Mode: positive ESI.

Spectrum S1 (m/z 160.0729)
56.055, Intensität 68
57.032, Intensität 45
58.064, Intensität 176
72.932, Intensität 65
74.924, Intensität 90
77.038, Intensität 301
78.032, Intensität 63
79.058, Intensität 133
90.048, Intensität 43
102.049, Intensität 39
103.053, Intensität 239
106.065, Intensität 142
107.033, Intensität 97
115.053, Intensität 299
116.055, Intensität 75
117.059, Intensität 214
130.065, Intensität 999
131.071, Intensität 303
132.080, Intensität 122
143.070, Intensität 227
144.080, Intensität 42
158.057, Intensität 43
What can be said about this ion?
Tentative composition C8H11NNaO+. This scan alone may not settle the call. It comes off at 0.6 min.

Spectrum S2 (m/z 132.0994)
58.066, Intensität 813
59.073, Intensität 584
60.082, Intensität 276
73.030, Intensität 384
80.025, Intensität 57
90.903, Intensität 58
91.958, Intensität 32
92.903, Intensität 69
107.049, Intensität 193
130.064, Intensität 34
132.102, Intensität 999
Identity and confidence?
Small ions: 58.066 C3H8N+. No formula scored well. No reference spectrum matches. It comes off at 0.2 min.

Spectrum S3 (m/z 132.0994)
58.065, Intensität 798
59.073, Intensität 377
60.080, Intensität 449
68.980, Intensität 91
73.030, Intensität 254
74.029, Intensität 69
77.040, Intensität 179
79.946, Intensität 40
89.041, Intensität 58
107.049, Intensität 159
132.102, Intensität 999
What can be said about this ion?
Small ions: 60.080 C3H10N+, 58.065 C3H8N+. No formula scored well. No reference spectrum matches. It comes off at 0.3 min.

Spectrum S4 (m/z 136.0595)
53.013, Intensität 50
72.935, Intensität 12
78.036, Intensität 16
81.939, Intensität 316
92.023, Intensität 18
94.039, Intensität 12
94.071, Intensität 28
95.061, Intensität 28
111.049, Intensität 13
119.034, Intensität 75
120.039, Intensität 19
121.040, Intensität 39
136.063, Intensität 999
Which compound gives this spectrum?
Mass differences fit NH3 to 119.034. Small ions: 53.013 C2HN2+. No formula scored well. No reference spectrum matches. It comes off at 0.4 min.

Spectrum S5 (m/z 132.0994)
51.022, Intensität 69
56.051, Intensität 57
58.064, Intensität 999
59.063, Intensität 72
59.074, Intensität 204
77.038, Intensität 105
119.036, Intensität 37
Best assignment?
Small ions: 58.064 C3H8N+. No formula scored well. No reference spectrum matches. It comes off at 0.5 min.

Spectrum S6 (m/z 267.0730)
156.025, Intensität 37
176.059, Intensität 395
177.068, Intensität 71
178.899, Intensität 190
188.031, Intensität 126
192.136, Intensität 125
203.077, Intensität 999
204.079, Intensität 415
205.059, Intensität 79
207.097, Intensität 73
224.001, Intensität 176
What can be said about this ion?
Ranked ion formulas (unconfirmed): C8H16N2O6P+ 0.16. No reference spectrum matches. It comes off at 0.4 min.

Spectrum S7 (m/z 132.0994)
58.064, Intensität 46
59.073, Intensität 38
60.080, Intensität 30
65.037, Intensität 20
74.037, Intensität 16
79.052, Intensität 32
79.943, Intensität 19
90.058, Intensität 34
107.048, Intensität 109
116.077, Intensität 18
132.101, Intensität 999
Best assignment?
C6H14NO2+; most likely C6H13NO2 as [M+H]+. No structure assigned. Estimated probability 0.81. It comes off at 0.3 min.
Peak assignments: 58.064: C3H8N+ loss of C3H6O2; 60.080: C3H10N+ loss of C3H4O2; 65.037: C5H5+ loss of CH9NO2; 79.052: C6H7+ loss of 2 H2O + NH3; 132.101: C6H14NO2+ (precursor)

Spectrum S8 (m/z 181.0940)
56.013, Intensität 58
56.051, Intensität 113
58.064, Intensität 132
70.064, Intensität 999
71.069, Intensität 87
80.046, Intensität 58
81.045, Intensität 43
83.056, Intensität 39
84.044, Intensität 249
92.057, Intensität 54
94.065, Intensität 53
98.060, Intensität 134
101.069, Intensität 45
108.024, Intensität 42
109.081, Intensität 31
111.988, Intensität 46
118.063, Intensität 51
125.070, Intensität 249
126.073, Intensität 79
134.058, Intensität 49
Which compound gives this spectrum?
Tentative composition C9H13N2O2+. Estimated probability 0.66. It comes off at 0.4 min.
Peak assignments: 56.013: C2H2NO+; 56.051: C3H6N+; 58.064: C3H8N+; 70.064: C4H8N+; 81.045: C4H5N2+; 84.044: C4H6NO+ loss of C5H7NO; 94.065: C6H8N+ loss of C3H5NO2; 98.060: C5H8NO+ loss of C4H5NO; 101.069: C4H9N2O+ loss of C5H4O; 118.063: C8H8N+ loss of CH5NO2; 125.070: C6H9N2O+ loss of C3H4O; 134.058: C8H8NO+ loss of CH5NO

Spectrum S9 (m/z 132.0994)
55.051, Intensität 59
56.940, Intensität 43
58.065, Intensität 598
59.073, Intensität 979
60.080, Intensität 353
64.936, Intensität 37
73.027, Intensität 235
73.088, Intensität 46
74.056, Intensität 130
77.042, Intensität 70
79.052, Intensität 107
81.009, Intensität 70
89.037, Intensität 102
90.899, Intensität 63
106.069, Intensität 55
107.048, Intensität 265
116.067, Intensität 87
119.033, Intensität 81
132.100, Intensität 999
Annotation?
Mass differences fit C3H9N to 73.027. Small ions: 73.027 C3H5O2+, 60.080 C3H10N+, 58.065 C3H8N+. No formula scored well. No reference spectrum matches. It comes off at 0.5 min.

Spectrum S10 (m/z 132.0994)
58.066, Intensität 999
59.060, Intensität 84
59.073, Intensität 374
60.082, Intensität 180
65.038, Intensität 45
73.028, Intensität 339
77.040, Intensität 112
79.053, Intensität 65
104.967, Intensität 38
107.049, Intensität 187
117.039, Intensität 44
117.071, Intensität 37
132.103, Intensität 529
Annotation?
Small ions: 59.060 C2H7N2+. No formula scored well. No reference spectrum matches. It comes off at 0.2 min.

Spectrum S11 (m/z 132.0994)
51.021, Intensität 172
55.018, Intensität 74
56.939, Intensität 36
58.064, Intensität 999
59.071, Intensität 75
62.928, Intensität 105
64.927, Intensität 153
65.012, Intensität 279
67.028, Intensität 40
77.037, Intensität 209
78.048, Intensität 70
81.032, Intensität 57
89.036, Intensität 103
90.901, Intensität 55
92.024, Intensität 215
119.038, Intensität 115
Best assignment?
Small ions: 58.064 C3H8N+. No formula scored well. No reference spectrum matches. It comes off at 0.4 min.

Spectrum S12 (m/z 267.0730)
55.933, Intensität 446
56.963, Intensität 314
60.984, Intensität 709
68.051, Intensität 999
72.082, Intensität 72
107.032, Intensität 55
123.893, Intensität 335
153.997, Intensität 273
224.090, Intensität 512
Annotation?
Small ions: 107.032 C3H7O4+, 72.082 C4H10N+. No formula scored well. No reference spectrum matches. It comes off at 0.6 min.

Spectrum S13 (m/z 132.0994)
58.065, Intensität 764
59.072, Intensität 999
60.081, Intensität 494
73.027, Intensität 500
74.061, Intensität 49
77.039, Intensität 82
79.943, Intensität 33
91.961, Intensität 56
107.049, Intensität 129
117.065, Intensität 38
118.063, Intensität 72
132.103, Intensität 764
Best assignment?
Mass differences fit C3H9N to 73.027. Small ions: 73.027 C3H5O2+, 60.081 C3H10N+, 58.065 C3H8N+. No formula scored well. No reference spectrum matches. It comes off at 0.6 min.

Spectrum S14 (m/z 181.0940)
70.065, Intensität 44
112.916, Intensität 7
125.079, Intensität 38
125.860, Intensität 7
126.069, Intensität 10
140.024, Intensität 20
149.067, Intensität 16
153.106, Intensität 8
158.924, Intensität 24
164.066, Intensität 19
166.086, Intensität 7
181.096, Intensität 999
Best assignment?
Mass differences fit CH4O to 149.067. Small ions: 70.065 C4H8N+. No formula scored well. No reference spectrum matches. It comes off at 0.4 min.

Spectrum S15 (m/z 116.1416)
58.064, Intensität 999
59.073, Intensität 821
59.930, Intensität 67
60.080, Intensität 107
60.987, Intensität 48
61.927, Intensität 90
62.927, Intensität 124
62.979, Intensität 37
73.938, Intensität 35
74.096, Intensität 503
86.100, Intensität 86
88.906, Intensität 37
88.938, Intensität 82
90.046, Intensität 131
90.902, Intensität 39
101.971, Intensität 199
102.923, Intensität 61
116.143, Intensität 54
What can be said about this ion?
Mass differences fit C4H8 to 60.080. Small ions: 74.096 C4H12N+, 60.080 C3H10N+, 58.064 C3H8N+. No formula scored well. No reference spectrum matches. It comes off at 0.4 min.

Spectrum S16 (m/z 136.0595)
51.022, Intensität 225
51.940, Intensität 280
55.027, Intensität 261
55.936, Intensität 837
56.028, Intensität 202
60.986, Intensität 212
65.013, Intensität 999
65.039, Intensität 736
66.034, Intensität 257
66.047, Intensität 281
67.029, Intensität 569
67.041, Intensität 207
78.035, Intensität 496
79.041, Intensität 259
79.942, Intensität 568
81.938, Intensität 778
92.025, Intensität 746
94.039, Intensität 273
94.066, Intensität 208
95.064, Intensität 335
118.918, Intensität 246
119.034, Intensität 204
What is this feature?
Tentative composition C4H10NO4+. This scan alone may not settle the call. Some main peaks are unassigned, so the spectrum may be mixed. It comes off at 0.4 min.

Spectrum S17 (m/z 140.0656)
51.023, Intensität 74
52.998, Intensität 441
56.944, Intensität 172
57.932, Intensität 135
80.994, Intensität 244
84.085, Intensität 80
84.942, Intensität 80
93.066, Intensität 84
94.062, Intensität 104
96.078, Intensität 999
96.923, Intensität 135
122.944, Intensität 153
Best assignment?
Tentative composition C5H11NNaO2+. Estimated probability 0.81. It comes off at 0.3 min.
Chance of each structure for C5H11NO2 [M+Na]+: 13% VALINE, CC(C)C(N)C(=O)O; 3% Isovaline, CCC(C)(N)C(=O)O; 84% not listed
Peak assignments: 51.023: C4H3+ loss of CH8NNaO2; 52.998: CH2NaO+ loss of C4H9NO; 80.994: C2H2NaO2+ loss of C3H9N; 94.062: C4H9NNa+ loss of CH2O2; 96.078: C4H11NNa+ loss of CO2

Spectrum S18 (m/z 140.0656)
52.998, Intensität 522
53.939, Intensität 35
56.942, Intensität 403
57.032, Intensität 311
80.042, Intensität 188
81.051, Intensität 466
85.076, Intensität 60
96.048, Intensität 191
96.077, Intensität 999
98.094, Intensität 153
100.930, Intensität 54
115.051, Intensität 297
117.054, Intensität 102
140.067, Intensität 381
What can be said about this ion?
Small ions: 57.032 C3H5O+. No formula scored well. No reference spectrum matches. It comes off at 0.6 min.

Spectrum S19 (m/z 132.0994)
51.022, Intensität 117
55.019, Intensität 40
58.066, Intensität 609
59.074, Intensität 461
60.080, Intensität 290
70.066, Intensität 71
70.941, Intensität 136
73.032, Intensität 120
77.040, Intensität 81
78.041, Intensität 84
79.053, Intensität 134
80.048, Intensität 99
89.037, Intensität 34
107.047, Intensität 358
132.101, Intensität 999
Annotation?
Small ions: 60.080 C3H10N+, 58.066 C3H8N+. No formula scored well. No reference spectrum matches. It comes off at 0.3 min.

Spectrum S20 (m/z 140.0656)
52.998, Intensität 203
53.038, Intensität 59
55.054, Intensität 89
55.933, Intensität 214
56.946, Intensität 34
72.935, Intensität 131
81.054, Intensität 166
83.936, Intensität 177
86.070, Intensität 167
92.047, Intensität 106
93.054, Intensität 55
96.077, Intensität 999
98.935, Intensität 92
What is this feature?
Small ions: 86.070 C3H8N3+. No formula scored well. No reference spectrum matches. It comes off at 0.1 min.

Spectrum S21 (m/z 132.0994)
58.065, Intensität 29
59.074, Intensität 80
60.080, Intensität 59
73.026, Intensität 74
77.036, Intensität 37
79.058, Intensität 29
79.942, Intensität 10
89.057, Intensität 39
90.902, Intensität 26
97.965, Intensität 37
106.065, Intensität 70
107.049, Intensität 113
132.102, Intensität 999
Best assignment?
Mass differences fit C3H9N to 73.026. Small ions: 60.080 C3H10N+, 58.065 C3H8N+. No formula scored well. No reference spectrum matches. It comes off at 0.6 min.

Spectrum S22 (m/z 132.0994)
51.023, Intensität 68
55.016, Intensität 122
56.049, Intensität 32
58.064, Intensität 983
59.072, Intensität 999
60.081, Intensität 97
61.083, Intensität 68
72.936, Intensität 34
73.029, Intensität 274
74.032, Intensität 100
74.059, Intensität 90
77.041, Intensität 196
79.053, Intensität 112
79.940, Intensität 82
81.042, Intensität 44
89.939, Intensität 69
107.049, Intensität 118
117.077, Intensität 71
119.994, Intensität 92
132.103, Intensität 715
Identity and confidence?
Small ions: 74.059 C3H8NO+, 60.081 C3H10N+, 58.064 C3H8N+. No formula scored well. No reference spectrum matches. It comes off at 0.1 min.

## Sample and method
Organism: Antarctic bacteria
Acquired on: Agilent QTOF
Treatment: untreated control
Medium: SCA
Title: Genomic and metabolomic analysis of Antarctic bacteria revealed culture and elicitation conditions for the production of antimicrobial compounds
Tags: Metabolome, Antarctic, Bacteria
Accession: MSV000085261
